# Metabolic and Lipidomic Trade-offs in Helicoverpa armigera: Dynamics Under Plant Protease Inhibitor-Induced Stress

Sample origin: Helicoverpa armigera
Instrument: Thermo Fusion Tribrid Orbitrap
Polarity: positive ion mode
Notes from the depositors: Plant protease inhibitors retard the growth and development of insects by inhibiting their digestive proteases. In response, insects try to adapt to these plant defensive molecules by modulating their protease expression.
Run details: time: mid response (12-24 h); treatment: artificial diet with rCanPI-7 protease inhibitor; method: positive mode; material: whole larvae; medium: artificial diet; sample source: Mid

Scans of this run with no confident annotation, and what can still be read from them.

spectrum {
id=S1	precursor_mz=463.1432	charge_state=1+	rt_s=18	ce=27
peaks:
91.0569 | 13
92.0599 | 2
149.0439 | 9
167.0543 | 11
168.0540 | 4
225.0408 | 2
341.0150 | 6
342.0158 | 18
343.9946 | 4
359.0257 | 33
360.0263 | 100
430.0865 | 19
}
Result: Likely siloxane background ion. This scan alone may not settle the call.

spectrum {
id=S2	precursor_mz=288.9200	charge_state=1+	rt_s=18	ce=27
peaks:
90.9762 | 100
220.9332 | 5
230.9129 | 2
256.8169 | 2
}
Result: Likely inorganic or metal-containing ion.

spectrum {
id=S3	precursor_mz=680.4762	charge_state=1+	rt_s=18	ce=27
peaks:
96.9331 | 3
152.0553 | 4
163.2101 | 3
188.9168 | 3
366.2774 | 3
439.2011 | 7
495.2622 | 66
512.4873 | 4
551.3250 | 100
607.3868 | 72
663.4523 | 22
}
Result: [M+NH4]+ of C42H63O4P; probably Tris(2,4-di-tert-butylphenyl)phosphate, CC(C)(C)c1ccc(OP(=O)(Oc2ccc(C(C)(C)C)cc2C(C)(C)C)Oc2ccc(C(C)(C)C)cc2C(C)(C)C)c(C(C)(C)C)c1 or a near isomer.
Structure candidates for C42H63O4P [M+NH4]+, most likely first: Tris(2,4-di-tert-butylphenyl)phosphate, CC(C)(C)c1ccc(OP(=O)(Oc2ccc(C(C)(C)C)cc2C(C)(C)C)Oc2ccc(C(C)(C)C)cc2C(C)(C)C)c(C(C)(C)C)c1 0.35; tris(3,5-ditert-butylphenyl) phosphate, CC(C)(C)c1cc(OP(=O)(Oc2cc(C(C)(C)C)cc(C(C)(C)C)c2)Oc2cc(C(C)(C)C)cc(C(C)(C)C)c2)cc(C(C)(C)C)c1 0.04; not listed 0.61
Peak formulas, by exact mass: 439.2011 C26H32O4P+; 495.2622 C30H40O4P+; 551.3250 C34H48O4P+; 607.3868 C38H56O4P+; 663.4523 C42H64O4P+

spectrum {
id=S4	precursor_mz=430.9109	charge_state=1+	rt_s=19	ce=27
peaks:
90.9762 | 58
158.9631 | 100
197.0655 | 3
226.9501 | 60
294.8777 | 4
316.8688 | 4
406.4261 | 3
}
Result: Likely inorganic or metal-containing ion.

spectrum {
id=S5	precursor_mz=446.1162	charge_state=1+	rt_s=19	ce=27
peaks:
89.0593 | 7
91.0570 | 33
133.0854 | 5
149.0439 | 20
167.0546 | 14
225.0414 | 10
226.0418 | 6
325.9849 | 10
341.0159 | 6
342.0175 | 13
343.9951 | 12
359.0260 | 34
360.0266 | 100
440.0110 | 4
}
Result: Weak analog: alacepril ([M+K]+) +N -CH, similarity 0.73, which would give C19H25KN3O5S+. Small ions: 89.0593 C4H9O2+.

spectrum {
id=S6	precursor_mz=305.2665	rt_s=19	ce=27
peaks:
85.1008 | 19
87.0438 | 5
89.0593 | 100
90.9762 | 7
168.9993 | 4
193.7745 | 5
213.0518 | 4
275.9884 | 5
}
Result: Ion C17H37O4+, likely [M+H]+ of C17H36O4; structure open. Likely class: Organooxygen compounds. This scan alone may not settle the call.
Structure candidates for C17H36O4 [M+H]+, most likely first: CCCCCCCCCCOCCOCCOCC(C)O (in silico) 0.15; not listed 0.85
Peak formulas, by exact mass: 85.1008 C6H13+; 87.0438 C4H7O2+

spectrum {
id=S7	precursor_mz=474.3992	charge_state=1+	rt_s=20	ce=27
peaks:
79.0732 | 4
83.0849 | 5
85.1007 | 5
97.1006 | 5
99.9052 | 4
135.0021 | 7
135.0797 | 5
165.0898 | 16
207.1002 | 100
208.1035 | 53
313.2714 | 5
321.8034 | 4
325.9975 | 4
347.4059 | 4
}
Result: [M+H]+ of C31H52O3; a weak lead is alpha-TOCHOPHERYL ACETATE, CC(=O)Oc1c(C)c(C)c2c(c1C)CCC(C)(CCCC(C)CCCC(C)CCCC(C)C)O2 or something close to it. Likely class: Prenol lipids. What was isolated is the M+1 isotope of that ion.

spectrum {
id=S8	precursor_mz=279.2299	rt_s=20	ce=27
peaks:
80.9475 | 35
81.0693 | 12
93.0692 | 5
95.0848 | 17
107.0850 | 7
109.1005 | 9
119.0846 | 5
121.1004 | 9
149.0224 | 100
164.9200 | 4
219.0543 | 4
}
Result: The ion is C18H31O2+. Much of the strong signal is not assigned to this ion.

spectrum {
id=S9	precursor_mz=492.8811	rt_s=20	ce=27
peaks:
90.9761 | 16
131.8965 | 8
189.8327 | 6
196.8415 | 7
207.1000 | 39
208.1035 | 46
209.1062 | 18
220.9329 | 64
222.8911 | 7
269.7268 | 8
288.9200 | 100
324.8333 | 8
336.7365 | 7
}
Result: Likely inorganic or metal-containing ion. This scan alone may not settle the call.

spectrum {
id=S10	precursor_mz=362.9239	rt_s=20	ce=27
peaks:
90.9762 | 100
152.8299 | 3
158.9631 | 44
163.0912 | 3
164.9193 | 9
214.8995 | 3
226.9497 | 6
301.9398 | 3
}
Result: Likely salt cluster ion: C5H5O10Na6+.

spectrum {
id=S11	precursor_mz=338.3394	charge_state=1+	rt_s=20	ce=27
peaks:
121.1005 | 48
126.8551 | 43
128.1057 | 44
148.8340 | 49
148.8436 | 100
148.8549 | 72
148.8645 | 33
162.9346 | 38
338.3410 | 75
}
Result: The ion is C22H44NO+. This scan alone may not settle the call. Much of the strong signal is not assigned to this ion.

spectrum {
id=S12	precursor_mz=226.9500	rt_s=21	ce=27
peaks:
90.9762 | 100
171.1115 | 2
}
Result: Likely salt cluster ion: C3HO4F3Na3+.

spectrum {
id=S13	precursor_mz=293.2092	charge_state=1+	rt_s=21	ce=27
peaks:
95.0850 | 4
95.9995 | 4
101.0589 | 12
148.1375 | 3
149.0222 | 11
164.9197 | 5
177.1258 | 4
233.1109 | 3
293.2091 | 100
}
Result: Best ion formula, uncertain: C18H29O3+. This scan alone may not settle the call.

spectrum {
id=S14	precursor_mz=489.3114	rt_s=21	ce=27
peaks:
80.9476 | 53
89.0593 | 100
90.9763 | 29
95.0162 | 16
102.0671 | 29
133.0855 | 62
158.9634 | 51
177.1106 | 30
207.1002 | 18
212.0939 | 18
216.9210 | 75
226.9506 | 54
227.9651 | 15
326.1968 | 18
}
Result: Small ions: 89.0593 C4H9O2+. The spectrum may be mixed.

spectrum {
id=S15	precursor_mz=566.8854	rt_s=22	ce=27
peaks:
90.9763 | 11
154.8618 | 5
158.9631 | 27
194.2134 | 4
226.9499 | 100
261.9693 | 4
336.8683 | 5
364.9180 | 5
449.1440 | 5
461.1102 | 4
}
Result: Likely inorganic or metal-containing ion.
